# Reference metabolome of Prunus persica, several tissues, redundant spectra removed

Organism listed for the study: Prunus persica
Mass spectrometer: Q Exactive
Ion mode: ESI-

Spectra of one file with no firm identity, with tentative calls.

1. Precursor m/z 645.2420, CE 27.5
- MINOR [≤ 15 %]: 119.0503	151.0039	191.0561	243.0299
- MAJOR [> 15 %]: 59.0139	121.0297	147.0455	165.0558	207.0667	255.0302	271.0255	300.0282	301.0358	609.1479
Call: Low-mass fragments fit 59.0139 C2H3O2-. Ranked ion formulas (unconfirmed): C29H41O16- (89% of fragment height). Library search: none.

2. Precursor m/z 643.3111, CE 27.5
- MINOR [≤ 15 %]: 61.9883	96.9604	134.0376 [C8H6O2-•]	137.0245 [C7H5O3-]	179.0347 [C9H7O4-]	189.0177	217.0137	584.1241
- MAJOR [> 15 %]: 59.0138 [C2H3O2-]	121.0297 [C7H5O2-]	133.0297 [C8H5O2-]	135.0452 [C8H7O2-]	161.0247 [C9H5O3-]	583.1216
Call: Tentative composition C35H47O11-.

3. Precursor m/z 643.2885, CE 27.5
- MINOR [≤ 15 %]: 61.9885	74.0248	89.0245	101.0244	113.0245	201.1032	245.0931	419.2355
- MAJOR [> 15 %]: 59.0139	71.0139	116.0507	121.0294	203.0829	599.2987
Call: Losses from the precursor: CO2 to 599.2987. Low-mass fragments fit 116.0507 C8H6N-, 113.0245 C5H5O3-, 101.0244 C4H5O3-, 89.0245 C3H5O3-, 74.0248 C2H4NO2-, 71.0139 C3H3O2-, 59.0139 C2H3O2-. No confident formula. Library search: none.

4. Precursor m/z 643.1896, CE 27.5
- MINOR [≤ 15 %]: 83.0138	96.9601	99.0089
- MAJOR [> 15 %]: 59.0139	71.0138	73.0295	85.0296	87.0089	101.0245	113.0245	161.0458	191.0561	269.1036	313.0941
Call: Ranked ion formulas (unconfirmed): C28H35O17- (96% of fragment height). Top candidate: [M-H]- of C28H36O17. Assuming C28H35O17-: assigned ions: 313.0941 C14H17O8-, 269.1036 C13H17O6-, 191.0561 C7H11O6-, 161.0458 C6H9O5-, 113.0245 C5H5O3-, 101.0245 C4H5O3-, 99.0089 C4H3O3-, 87.0089 C3H3O3-, 85.0296 C4H5O2-, 83.0138 C4H3O2-, 73.0295 C3H5O2-, 71.0138 C3H3O2-, 59.0139 C2H3O2-. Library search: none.

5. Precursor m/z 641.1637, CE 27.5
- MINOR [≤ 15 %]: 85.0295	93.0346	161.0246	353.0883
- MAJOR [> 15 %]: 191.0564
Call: Ranked ion formulas (unconfirmed): C28H34O15P- (100% of fragment height). Top candidate: [M-H]- of C28H35O15P. Assuming C28H34O15P-: peaks explained: 353.0883 C16H17O9-, 191.0564 C7H11O6-, 85.0295 C4H5O2-. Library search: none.

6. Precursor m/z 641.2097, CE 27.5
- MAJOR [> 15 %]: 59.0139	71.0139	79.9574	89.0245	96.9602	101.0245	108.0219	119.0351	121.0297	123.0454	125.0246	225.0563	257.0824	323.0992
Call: Low-mass fragments fit 125.0246 C6H5O3-, 123.0454 C7H7O2-, 119.0351 C4H7O4-, 101.0245 C4H5O3-, 89.0245 C3H5O3-, 71.0139 C3H3O2-, 59.0139 C2H3O2-. Possible markers: 89.0245 (lactate). No confident formula. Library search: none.

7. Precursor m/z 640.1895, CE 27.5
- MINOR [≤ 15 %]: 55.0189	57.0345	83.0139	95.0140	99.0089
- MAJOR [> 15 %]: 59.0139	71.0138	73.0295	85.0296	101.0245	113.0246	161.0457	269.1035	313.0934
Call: Ranked ion formulas (unconfirmed): C28H34NO16- (98% of fragment height). Top candidate: [M-H]- of C28H35NO16. Assuming C28H34NO16-: fragment formulas: 313.0934 C14H17O8-, 269.1035 C13H17O6-, 161.0457 C6H9O5-, 113.0246 C5H5O3-, 101.0245 C4H5O3-, 99.0089 C4H3O3-, 95.0140 C5H3O2-, 85.0296 C4H5O2-, 83.0139 C4H3O2-, 73.0295 C3H5O2-, 71.0138 C3H3O2-, 59.0139 C2H3O2-, 57.0345 C3H5O-, 55.0189 C3H3O-. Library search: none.

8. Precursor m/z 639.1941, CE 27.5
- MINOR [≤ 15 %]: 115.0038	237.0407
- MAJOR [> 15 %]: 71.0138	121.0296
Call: Ranked ion formulas (unconfirmed): C29H35O16- (100% of fragment height). Top candidate: [M-H]- of C29H36O16. Assuming C29H35O16-: main product ions: 237.0407 C11H9O6-, 121.0296 C7H5O2-, 115.0038 C4H3O4-, 71.0138 C3H3O2-. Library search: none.

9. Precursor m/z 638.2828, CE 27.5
- MINOR [≤ 15 %]: 59.0140 [C2H3O2-]	70.0299 [C3H4NO-]	72.0090 [C2H2NO2-]	91.0553 [C7H7-]	93.0346 [C6H5O-]	96.9599	121.0297 [C7H5O2-]	165.0754	191.0564 [C7H11O6-]	207.0858
- MAJOR [> 15 %]: 58.0298 [C2H4NO-]	147.0454 [C9H7O2-]	164.0719 [C9H10NO2-]	206.0826 [C11H12NO3-]
Call: Tentative composition C31H44NO13-.

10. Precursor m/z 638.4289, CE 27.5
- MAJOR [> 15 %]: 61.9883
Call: Ranked ion formulas (unconfirmed): C35H60NO9- (67% of fragment height). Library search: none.

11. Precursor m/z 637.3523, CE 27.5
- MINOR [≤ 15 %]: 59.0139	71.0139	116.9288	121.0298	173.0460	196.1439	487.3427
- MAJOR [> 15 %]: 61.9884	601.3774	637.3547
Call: Losses from the precursor: HCl to 601.3774. Low-mass fragments fit 59.0139 C2H3O2-. No confident formula. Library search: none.

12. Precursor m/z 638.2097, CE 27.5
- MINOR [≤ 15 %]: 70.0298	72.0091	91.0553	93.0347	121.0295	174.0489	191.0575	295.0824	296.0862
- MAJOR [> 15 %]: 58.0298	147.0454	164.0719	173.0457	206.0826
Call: Ranked ion formulas (unconfirmed): C29H36NO15- (89% of fragment height). Top candidate: [M-H]- of C29H37NO15. Assuming C29H36NO15-: assigned ions: 206.0826 C11H12NO3-, 173.0457 C7H9O5-, 164.0719 C9H10NO2-, 147.0454 C9H7O2-, 121.0295 C7H5O2-, 93.0347 C6H5O-, 91.0553 C7H7-, 72.0091 C2H2NO2-, 70.0298 C3H4NO-, 58.0298 C2H4NO-. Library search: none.

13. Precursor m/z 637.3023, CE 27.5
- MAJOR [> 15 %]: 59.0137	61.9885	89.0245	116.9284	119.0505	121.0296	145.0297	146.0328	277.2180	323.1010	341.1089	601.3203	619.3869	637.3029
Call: Low-mass fragments fit 89.0245 C3H5O3-, 59.0137 C2H3O2-. Possible markers: 89.0245 (lactate). No confident formula. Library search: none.

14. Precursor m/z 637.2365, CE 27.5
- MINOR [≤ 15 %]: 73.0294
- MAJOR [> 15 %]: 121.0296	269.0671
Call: Ranked ion formulas (unconfirmed): C27H41O17- (100% of fragment height). Assuming C27H41O17-: assigned ions: 269.0671 C12H13O7-, 121.0296 C7H5O2-. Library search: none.

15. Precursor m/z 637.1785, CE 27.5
- MINOR [≤ 15 %]: 59.0140	93.0345 [C6H5O-]	119.0502 [C8H7O-]	122.0330	133.0295 [C8H5O2-]	135.0453 [C8H7O2-]	179.0359 [C9H7O4-]	337.0927 [C16H17O8-]	341.0884 [C15H17O9-]
- MAJOR [> 15 %]: 121.0295 [C7H5O2-]	161.0245 [C9H5O3-]	163.0404 [C9H7O3-]	191.0563 [C7H11O6-]	295.0827 [C14H15O7-]
Call: Tentative composition C29H33O16-.

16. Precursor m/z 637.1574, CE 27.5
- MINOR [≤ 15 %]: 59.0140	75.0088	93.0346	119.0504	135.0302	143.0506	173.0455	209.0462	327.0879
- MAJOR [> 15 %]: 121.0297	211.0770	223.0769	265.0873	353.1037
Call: Low-mass fragments fit 93.0346 C6H5O-, 75.0088 C2H3O3-, 59.0140 C2H3O2-. Ranked ion formulas (unconfirmed): C32H29O14- (100% of fragment height). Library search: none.

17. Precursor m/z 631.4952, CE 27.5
- MINOR [≤ 15 %]: 61.9885
- MAJOR [> 15 %]: 277.2177 [C18H29O2-]
Call: Tentative composition C39H67O6-.

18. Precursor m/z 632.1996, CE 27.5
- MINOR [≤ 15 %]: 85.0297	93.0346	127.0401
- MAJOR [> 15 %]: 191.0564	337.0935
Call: Low-mass fragments fit 85.0297 C4H5O2-. Ranked ion formulas (unconfirmed): C30H34NO14- (100% of fragment height). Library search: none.

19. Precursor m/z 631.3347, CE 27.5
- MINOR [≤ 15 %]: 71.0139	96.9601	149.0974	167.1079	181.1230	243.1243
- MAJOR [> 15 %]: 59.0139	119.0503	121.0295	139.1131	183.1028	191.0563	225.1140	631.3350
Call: Low-mass fragments fit 149.0974 C10H13O-, 139.1131 C9H15O-, 71.0139 C3H3O2-, 59.0139 C2H3O2-. Ranked ion formulas (unconfirmed): C31H51O13- (96% of fragment height); C32H47N4O9- (96% of fragment height). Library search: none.

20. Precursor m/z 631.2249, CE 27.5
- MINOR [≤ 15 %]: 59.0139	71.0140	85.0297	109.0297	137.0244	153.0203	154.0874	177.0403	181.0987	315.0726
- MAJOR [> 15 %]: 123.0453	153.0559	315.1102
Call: Low-mass fragments fit 154.0874 C8H12NO2-, 153.0559 C8H9O3-, 123.0453 C7H7O2-, 109.0297 C6H5O2-. No confident formula. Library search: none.

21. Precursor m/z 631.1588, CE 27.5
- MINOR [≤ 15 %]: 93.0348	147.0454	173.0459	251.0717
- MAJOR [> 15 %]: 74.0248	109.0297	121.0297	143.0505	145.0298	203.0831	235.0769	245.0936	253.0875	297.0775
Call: Low-mass fragments fit 173.0459 C7H9O5-, 109.0297 C6H5O2-, 93.0348 C6H5O-, 74.0248 C2H4NO2-. Possible markers: 74.0248 (glycinate). Ranked ion formulas (unconfirmed): C20H31N4O19- (100% of fragment height). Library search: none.

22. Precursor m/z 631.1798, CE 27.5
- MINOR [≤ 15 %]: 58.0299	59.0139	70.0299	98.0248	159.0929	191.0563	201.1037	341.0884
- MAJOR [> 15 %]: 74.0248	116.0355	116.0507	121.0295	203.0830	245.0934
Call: Low-mass fragments fit 159.0929 C10H11N2-, 116.0507 C8H6N-, 116.0355 C4H6NO3-, 98.0248 C4H4NO2-, 74.0248 C2H4NO2-, 70.0299 C3H4NO-, 59.0139 C2H3O2-, 58.0299 C2H4NO-. Possible markers: 74.0248 (glycinate). Ranked ion formulas (unconfirmed): C29H31N2O14- (100% of fragment height). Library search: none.

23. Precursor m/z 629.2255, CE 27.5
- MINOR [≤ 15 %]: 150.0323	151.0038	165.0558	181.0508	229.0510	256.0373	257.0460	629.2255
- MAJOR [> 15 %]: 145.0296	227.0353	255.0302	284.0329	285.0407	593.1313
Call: Ranked ion formulas (unconfirmed): C32H37O13- (87% of fragment height). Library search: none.

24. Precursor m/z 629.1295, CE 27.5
- MINOR [≤ 15 %]: 59.0139 [C2H3O2-]	96.9601	121.0296 [C7H5O2-]	135.0452 [C8H7O2-]	150.0324	165.0558 [C9H9O3-]	229.0510 [C13H9O4-]
- MAJOR [> 15 %]: 133.0296 [C8H5O2-]	161.0246 [C9H5O3-]	227.0356 [C13H7O4-]	255.0302	284.0331 [C15H8O6-•]	285.0408 [C15H9O6-]	593.1524 [C27H29O15- (HCl lost)]
Call: Tentatively kaempferol-3-O-rutinoside, CC1OC(OCC2OC(Oc3c(-c4ccc(O)cc4)oc4cc(O)cc(O)c4c3=O)C(O)C(O)C2O)C(O)C(O)C1O or a related isomer (C27H30O15, [M+Cl]-).

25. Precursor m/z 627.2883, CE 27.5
- MINOR [≤ 15 %]: 57.0347 [C3H5O-]	85.0296 [C4H5O2-]	95.0141	113.0246 [C5H5O3-]	143.0353 [C6H7O4-]	161.0456 [C6H9O5-]	405.2128
- MAJOR [> 15 %]: 59.0139 [C2H3O2-]	71.0138 [C3H3O2-]	89.0245 [C3H5O3-]	101.0245 [C4H5O3-]	119.0351 [C4H7O4-]	179.0563 [C6H11O6-]	567.2666 [C25H43O14- (C2H4O2 lost)]
Call: C27H47O16-; most likely C25H44O14 as [M+CH3COO]-. No structure assigned.

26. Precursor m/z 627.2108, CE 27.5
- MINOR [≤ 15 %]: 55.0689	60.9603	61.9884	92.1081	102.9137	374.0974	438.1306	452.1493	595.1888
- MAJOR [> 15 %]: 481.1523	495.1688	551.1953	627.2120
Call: Losses from the precursor: C5H8O4 to 495.1688, C6H10O4 to 481.1523. No confident formula. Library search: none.

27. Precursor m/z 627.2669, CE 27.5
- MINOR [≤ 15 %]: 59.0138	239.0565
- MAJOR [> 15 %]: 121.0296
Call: Ranked ion formulas (unconfirmed): C30H43O14- (90% of fragment height). Top candidate: [M-H]- of C30H44O14. Assuming C30H43O14-: fragment formulas: 239.0565 C11H11O6-, 121.0296 C7H5O2-. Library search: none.

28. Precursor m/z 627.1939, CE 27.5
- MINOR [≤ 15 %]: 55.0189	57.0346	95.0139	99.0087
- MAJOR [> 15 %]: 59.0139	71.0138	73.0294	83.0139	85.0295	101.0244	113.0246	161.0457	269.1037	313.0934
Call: The ion at 313.0934 would be the monomer if this is a proton-bound dimer. Ranked ion formulas (unconfirmed): C28H35O16- (100% of fragment height). Top candidate: [M-H]- of C28H36O16. Assuming C28H35O16-: assigned ions: 313.0934 C14H17O8-, 269.1037 C13H17O6-, 161.0457 C6H9O5-, 113.0246 C5H5O3-, 101.0244 C4H5O3-, 99.0087 C4H3O3-, 95.0139 C5H3O2-, 85.0295 C4H5O2-, 83.0139 C4H3O2-, 73.0294 C3H5O2-, 71.0138 C3H3O2-, 59.0139 C2H3O2-, 57.0346 C3H5O-, 55.0189 C3H3O-. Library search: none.

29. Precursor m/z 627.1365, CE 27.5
- MAJOR [> 15 %]: 151.0039	191.0564 [C7H11O6-]	255.0301	271.0251	285.0410 [C15H9O6-]	300.0281 [C15H8O7-•]	301.0357 [C15H9O7-]	314.0441 [C16H10O7-•]	346.0338 [C16H10O9-•]	421.0946 [C23H17O8-]	435.1099 [C24H19O8-]	463.0879 [C21H19O12-]	583.1478 [C29H27O13- (CO2 lost)]	627.1349 [C30H27O15- precursor]
Call: C30H27O15-; most likely C30H28O15 as [M-H]-. No structure assigned.
